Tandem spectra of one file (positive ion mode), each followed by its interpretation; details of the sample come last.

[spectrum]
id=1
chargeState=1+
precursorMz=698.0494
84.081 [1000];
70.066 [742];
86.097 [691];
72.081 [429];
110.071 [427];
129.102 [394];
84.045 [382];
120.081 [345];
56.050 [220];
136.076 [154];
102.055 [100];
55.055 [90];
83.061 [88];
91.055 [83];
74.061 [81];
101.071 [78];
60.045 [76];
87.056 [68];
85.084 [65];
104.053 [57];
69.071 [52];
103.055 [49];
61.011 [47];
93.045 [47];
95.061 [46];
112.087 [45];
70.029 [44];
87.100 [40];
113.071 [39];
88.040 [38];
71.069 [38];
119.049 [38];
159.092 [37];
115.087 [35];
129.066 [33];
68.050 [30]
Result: Low-mass fragments fit 120.081 C8H10N+, 110.071 C5H8N3+, 102.055 C4H8NO2+, 101.071 C4H9N2O+, 91.055 C7H7+, 87.056 C3H7N2O+, 86.097 C5H12N+, 84.081 C5H10N+, 84.045 C4H6NO+, 83.061 C4H7N2+, 74.061 C3H8NO+, 72.081 C4H10N+, 70.066 C4H8N+, 69.071 C5H9+, 60.045 C2H6NO+, 56.050 C3H6N+, 55.055 C4H7+. Eluted at 365 s.

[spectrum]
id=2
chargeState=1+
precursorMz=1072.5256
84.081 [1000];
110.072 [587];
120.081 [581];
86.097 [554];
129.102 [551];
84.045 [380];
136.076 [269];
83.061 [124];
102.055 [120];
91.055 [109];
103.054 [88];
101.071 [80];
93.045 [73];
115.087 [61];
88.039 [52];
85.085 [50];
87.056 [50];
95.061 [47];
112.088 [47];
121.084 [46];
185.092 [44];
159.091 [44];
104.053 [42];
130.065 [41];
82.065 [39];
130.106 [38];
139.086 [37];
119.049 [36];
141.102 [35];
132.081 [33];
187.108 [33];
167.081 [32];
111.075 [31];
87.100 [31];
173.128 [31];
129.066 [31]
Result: Low-mass fragments fit 120.081 C8H10N+, 115.087 C5H11N2O+, 110.072 C5H8N3+, 103.054 C8H7+, 102.055 C4H8NO2+, 101.071 C4H9N2O+, 93.045 C5H5N2+, 91.055 C7H7+, 88.039 C3H6NO2+, 86.097 C5H12N+, 84.081 C5H10N+, 84.045 C4H6NO+, 83.061 C4H7N2+. Eluted at 366 s.

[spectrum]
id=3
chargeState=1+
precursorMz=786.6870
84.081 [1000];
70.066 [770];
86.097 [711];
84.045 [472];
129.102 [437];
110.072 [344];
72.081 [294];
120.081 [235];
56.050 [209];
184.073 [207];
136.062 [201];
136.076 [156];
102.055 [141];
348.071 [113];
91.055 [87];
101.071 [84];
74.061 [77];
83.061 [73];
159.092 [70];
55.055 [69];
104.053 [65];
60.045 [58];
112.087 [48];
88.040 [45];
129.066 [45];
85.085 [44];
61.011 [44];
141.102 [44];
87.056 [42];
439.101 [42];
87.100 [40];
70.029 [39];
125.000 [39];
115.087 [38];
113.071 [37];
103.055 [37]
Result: Low-mass fragments fit 159.092 C10H11N2+, 120.081 C8H10N+, 110.072 C5H8N3+, 102.055 C4H8NO2+, 101.071 C4H9N2O+, 91.055 C7H7+, 86.097 C5H12N+, 84.081 C5H10N+, 84.045 C4H6NO+, 83.061 C4H7N2+, 74.061 C3H8NO+, 72.081 C4H10N+, 70.066 C4H8N+, 60.045 C2H6NO+, 56.050 C3H6N+, 55.055 C4H7+. Eluted at 367 s.

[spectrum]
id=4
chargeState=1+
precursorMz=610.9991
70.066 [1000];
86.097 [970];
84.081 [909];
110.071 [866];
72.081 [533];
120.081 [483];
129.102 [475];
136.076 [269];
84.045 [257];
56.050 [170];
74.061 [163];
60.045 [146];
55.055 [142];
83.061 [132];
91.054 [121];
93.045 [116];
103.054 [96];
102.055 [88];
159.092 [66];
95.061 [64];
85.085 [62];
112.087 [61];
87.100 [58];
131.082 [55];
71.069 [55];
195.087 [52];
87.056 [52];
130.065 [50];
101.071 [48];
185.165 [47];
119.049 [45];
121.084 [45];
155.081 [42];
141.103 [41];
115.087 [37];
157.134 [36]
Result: Low-mass fragments fit 159.092 C10H11N2+, 131.082 C5H11N2O2+, 130.065 C9H8N+, 120.081 C8H10N+, 112.087 C5H10N3+, 110.071 C5H8N3+, 103.054 C8H7+, 102.055 C4H8NO2+, 95.061 C5H7N2+, 93.045 C5H5N2+, 91.054 C7H7+, 87.056 C3H7N2O+, 86.097 C5H12N+, 84.081 C5H10N+, 84.045 C4H6NO+, 83.061 C4H7N2+, 74.061 C3H8NO+, 72.081 C4H10N+, 70.066 C4H8N+, 60.045 C2H6NO+, 56.050 C3H6N+, 55.055 C4H7+. Eluted at 368 s.

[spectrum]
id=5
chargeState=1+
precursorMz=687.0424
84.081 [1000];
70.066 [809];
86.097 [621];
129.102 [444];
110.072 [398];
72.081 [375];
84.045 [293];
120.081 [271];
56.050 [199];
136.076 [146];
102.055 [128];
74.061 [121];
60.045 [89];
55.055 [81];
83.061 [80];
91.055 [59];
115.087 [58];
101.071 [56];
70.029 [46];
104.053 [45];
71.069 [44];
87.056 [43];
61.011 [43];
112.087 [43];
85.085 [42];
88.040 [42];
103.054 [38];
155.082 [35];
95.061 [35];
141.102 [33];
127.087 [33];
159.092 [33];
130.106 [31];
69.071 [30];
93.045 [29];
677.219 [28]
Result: Low-mass fragments fit 120.081 C8H10N+, 115.087 C5H11N2O+, 110.072 C5H8N3+, 102.055 C4H8NO2+, 101.071 C4H9N2O+, 91.055 C7H7+, 86.097 C5H12N+, 84.081 C5H10N+, 84.045 C4H6NO+, 83.061 C4H7N2+, 74.061 C3H8NO+, 72.081 C4H10N+, 70.066 C4H8N+, 60.045 C2H6NO+, 56.050 C3H6N+, 55.055 C4H7+. Eluted at 368 s.

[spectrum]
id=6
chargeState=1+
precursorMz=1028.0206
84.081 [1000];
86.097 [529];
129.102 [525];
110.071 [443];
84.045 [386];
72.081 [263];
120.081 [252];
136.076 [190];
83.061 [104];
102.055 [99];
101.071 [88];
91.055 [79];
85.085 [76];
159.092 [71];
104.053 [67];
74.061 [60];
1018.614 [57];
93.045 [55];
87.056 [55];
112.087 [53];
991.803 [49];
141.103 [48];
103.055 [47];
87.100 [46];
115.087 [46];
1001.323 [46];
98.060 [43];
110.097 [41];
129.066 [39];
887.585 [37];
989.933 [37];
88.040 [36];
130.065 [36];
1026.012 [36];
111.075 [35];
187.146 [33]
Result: Low-mass fragments fit 159.092 C10H11N2+, 120.081 C8H10N+, 110.071 C5H8N3+, 102.055 C4H8NO2+, 101.071 C4H9N2O+, 93.045 C5H5N2+, 91.055 C7H7+, 87.056 C3H7N2O+, 86.097 C5H12N+, 84.081 C5H10N+, 84.045 C4H6NO+, 83.061 C4H7N2+, 74.061 C3H8NO+, 72.081 C4H10N+. Eluted at 369 s.

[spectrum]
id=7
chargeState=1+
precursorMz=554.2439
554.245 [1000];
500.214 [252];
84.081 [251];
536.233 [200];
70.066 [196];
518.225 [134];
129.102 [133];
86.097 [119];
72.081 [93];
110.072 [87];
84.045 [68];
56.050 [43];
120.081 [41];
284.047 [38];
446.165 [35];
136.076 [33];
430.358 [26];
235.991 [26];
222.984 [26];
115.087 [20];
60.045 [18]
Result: Losses from the precursor: 2 H2O to 518.225, 3 H2O to 500.214. Low-mass fragments fit 136.076 C8H10NO+, 120.081 C8H10N+, 115.087 C5H11N2O+, 86.097 C5H12N+, 84.081 C5H10N+, 84.045 C4H6NO+, 72.081 C4H10N+, 70.066 C4H8N+, 60.045 C2H6NO+, 56.050 C3H6N+. Eluted at 369 s.

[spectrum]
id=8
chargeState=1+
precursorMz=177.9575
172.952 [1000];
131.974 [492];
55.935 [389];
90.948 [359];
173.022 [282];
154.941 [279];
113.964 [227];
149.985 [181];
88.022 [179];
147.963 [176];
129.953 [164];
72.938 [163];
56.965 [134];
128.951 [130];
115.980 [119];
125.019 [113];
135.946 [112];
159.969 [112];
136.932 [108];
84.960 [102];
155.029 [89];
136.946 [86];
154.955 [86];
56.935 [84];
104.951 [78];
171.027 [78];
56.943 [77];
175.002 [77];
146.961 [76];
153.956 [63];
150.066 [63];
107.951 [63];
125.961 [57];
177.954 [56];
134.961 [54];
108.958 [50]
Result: Reads as inorganic or metal-containing ion. Confidence 0.80. Eluted at 450 s.

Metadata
Organism: Golden Syrian hamster
MS platform: Q Exactive Plus
Health: infected with Leishmania donovani
Treatment: no antibiotics
Material: liver
Method: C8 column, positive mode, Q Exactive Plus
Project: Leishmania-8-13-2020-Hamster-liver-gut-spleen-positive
